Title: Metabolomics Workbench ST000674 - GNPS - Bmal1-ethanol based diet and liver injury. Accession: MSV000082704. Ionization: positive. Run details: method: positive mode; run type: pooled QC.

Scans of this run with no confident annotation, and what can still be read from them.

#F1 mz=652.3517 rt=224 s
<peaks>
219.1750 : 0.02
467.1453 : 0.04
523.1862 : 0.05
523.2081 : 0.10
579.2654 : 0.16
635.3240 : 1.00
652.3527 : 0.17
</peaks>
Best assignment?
Best ion formula, uncertain: C34H56NO7P2+.
Peak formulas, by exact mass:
- 579.2654 C30H45O7P2+ (loss of C4H11N)
- 635.3240 C34H53O7P2+ (loss of NH3)
- 652.3527 C34H56NO7P2+ (precursor)

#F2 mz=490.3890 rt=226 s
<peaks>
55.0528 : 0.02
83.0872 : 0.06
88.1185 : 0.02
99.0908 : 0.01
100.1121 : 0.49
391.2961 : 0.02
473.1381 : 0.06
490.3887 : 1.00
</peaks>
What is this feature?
Best ion formula, uncertain: C30H52NO4+. A better scan would help confirm this.
Peak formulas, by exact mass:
- 100.1121 C6H14N+
- 490.3887 C30H52NO4+ (precursor)

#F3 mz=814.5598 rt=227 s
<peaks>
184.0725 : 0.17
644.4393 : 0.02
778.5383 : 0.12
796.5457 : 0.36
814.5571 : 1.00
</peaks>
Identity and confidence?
Best ion formula, uncertain: C44H81NO10P+.

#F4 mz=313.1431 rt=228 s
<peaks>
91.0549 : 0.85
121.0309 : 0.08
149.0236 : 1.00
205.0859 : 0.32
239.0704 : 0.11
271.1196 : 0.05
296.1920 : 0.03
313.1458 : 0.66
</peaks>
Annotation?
[M+H]+ of C19H20O4; probably Benzyl butyl phthalate, CCCCOC(=O)c1ccccc1C(=O)OCc1ccccc1 or a near isomer. Likely class: Benzene and substituted derivatives.
Peak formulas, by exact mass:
- 91.0549 C7H7+
- 149.0236 C8H5O3+
- 205.0859 C12H13O3+
- 239.0704 C15H11O3+ (loss of C4H10O)
- 313.1458 C19H21O4+ (precursor)
Possible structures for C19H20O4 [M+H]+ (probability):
- Benzyl butyl phthalate, CCCCOC(=O)c1ccccc1C(=O)OCc1ccccc1 (0.45)
- not listed (0.55)

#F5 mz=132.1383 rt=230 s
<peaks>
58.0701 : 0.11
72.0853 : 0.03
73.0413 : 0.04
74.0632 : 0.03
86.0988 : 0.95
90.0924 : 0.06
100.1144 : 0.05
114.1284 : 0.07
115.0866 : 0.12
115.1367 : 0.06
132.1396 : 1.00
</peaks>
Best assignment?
Best ion formula, uncertain: C7H18NO+. This spectrum alone may not be enough to confirm it. Some main peaks are unassigned, so the spectrum may be mixed.

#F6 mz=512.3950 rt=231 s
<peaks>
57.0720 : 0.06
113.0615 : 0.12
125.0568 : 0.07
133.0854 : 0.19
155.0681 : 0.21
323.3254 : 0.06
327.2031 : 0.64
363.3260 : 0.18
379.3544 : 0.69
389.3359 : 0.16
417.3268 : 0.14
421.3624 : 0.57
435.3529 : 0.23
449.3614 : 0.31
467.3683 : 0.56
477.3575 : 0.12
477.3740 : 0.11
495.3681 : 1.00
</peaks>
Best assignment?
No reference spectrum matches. Formula: undetermined. Losses from the precursor: NH3 to 495.3681, H2O + NH3 to 477.3575.

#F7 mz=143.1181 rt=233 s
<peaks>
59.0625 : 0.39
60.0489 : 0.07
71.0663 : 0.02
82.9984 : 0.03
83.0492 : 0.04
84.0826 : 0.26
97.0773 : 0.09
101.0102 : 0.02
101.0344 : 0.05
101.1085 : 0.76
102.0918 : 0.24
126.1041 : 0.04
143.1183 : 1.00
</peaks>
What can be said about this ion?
Best ion formula, uncertain: C7H15N2O+. This ion alone may not settle the call.
Peak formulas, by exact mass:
- 83.0492 C5H7O+ (loss of C2H8N2)
- 101.1085 C5H13N2+ (loss of C2H2O)
- 102.0918 C5H12NO+ (loss of C2H3N)
- 143.1183 C7H15N2O+ (precursor)

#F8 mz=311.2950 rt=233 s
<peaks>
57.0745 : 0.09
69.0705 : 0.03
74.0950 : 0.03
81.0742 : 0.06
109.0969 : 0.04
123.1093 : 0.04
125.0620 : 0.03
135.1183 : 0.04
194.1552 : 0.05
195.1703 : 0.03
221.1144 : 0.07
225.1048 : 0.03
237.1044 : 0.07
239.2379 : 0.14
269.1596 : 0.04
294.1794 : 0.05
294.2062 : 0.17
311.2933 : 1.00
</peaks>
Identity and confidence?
Best ion formula, uncertain: C20H39O2+.

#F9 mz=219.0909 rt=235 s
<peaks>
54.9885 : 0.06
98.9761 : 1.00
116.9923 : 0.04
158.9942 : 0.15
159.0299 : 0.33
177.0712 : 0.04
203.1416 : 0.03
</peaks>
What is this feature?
Reads as metal adduct ion.

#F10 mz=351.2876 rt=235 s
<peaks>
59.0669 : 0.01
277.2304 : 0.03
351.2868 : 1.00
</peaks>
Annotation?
Best ion formula, uncertain: C20H40NaO3+. This ion alone may not settle the call.

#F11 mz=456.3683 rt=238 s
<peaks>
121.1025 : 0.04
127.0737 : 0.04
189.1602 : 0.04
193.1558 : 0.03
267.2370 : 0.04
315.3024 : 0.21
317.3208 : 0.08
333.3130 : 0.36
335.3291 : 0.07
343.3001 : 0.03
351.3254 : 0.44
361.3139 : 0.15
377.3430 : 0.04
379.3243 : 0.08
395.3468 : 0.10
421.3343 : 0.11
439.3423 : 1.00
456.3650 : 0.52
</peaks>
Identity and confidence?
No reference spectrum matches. Formula: undetermined. Losses from the precursor: NH3 to 439.3423.

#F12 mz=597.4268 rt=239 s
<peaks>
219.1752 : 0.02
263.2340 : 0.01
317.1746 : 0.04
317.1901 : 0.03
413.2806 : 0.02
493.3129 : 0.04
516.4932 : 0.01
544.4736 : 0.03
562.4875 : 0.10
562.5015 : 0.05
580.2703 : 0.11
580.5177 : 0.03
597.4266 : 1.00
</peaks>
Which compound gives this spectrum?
The ion is C36H62KO4+. This ion alone may not settle the call.

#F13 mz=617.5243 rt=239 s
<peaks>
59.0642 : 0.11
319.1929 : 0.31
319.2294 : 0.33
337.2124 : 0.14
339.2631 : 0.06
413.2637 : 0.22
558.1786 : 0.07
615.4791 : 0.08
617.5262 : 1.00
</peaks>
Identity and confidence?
The ion is C38H69N2O4+. This ion alone may not settle the call.

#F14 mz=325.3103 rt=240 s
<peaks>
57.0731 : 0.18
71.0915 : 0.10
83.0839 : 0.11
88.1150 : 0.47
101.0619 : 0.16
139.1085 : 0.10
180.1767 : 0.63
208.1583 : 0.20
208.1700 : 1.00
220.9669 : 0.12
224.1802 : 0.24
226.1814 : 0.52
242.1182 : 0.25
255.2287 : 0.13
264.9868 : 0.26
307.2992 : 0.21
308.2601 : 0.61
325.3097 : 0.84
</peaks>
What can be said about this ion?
The ion is C21H41O2+. This ion alone may not settle the call.

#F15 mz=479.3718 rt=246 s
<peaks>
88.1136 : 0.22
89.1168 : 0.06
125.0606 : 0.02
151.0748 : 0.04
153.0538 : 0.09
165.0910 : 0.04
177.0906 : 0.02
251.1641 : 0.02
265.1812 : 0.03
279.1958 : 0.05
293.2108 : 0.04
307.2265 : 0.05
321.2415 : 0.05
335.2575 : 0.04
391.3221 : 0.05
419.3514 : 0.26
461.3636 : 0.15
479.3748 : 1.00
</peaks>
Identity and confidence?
Best ion formula, uncertain: C29H51O5+. May be an in-source fragment.
Peak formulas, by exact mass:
- 125.0606 C7H9O2+
- 151.0748 C9H11O2+
- 165.0910 C10H13O2+
- 177.0906 C11H13O2+
- 251.1641 C15H23O3+
- 265.1812 C16H25O3+
- 279.1958 C17H27O3+
- 293.2108 C18H29O3+
- 307.2265 C19H31O3+
- 321.2415 C20H33O3+
- 335.2575 C21H35O3+
- 391.3221 C25H43O3+ (loss of C4H8O2)
- 419.3514 C27H47O3+ (loss of C2H4O2)
- 461.3636 C29H49O4+ (loss of H2O)
- 479.3748 C29H51O5+ (precursor)

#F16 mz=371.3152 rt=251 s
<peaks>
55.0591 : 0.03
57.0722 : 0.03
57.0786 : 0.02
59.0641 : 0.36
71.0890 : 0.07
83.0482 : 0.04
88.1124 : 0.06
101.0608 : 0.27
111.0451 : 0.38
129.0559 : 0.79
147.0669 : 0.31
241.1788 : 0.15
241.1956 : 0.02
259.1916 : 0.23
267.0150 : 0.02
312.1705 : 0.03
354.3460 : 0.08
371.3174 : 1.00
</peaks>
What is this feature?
The ion is C22H43O4+. A better scan would help confirm this.

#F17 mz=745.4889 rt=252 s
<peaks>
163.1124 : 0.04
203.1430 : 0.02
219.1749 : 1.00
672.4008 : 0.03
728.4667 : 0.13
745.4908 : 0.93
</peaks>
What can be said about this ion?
Tentatively CC(C)(C)c1cc(Cn2c(=O)n(Cc3cc(C(C)(C)C)c(O)c(C(C)(C)C)c3)c(=O)n(Cc3cc(C(C)(C)C)c(O)c(C(C)(C)C)c3)c2=O)ccc1O (C44H61N3O6, [M+NH4]+).
Peak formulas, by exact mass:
- 163.1124 C11H15O+
- 219.1749 C15H23O+
- 728.4667 C44H62N3O6+ (loss of NH3)
- 745.4908 C44H65N4O6+ (precursor)
Possible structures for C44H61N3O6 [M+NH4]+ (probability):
- CC(C)(C)c1cc(Cn2c(=O)n(Cc3cc(C(C)(C)C)c(O)c(C(C)(C)C)c3)c(=O)n(Cc3cc(C(C)(C)C)c(O)c(C(C)(C)C)c3)c2=O)ccc1O (0.67)
- not listed (0.33)

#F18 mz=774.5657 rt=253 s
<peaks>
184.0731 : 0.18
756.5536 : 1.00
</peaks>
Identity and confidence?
Probably PC 34:2;O, C42H80NO9P, as [M+H]+.
Peak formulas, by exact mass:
- 184.0731 C5H15NO4P+
- 756.5536 C42H79NO8P+ (loss of H2O)

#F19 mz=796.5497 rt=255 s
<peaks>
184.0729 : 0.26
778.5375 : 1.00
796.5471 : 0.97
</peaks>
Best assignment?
C44H79NO9P+; most likely C44H78NO9P as [M+H]+. No structure assigned.
Peak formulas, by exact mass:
- 184.0729 C5H15NO4P+
- 778.5375 C44H77NO8P+ (loss of H2O)
- 796.5471 C44H79NO9P+ (precursor)

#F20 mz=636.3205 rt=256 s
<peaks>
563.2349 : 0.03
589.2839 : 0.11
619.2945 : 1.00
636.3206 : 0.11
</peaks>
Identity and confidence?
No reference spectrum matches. Candidate ion formulas, none certain: C33H52NO7P2+, score 0.19. Losses from the precursor: NH3 to 619.2945.

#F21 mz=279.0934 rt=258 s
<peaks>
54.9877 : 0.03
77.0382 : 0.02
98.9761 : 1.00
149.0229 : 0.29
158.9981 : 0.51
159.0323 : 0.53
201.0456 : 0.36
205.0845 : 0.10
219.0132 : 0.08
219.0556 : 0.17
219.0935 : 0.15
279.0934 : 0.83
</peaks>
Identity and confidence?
The ion is C18H16OP+. Some main peaks are unassigned, so the spectrum may be mixed.

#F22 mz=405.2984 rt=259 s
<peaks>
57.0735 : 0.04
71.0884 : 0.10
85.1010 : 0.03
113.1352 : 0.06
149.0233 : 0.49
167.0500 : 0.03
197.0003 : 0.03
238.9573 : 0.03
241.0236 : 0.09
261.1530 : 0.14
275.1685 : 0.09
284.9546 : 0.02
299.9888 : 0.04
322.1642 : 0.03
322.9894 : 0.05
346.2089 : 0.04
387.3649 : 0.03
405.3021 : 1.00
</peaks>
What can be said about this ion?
Best ion formula, uncertain: C25H41O4+. A better scan would help confirm this.
Peak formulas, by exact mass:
- 85.1010 C6H13+
- 149.0233 C8H5O3+
- 167.0500 C12H7O+
- 405.3021 C25H41O4+ (precursor)

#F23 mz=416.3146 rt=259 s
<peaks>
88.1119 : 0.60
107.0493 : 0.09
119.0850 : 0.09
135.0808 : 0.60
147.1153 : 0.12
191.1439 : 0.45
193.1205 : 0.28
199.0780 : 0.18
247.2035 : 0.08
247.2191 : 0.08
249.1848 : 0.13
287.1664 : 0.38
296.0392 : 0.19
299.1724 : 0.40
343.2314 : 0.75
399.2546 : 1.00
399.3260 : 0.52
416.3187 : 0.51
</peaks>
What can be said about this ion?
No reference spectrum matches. Formula: undetermined. Small ions: 135.0808 C9H11O+, 119.0850 C9H11+, 88.1119 C5H14N+.

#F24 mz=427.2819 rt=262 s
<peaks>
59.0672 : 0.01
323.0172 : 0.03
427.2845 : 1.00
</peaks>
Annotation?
The ion is C25H40NaO4+. This ion alone may not settle the call.

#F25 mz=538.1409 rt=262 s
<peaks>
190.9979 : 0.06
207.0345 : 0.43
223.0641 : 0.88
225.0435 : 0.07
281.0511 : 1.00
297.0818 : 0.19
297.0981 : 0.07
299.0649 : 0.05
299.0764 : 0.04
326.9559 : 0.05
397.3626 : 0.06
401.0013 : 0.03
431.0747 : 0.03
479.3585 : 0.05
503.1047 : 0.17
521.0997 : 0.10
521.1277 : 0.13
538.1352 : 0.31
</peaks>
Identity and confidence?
Reads as siloxane background ion.
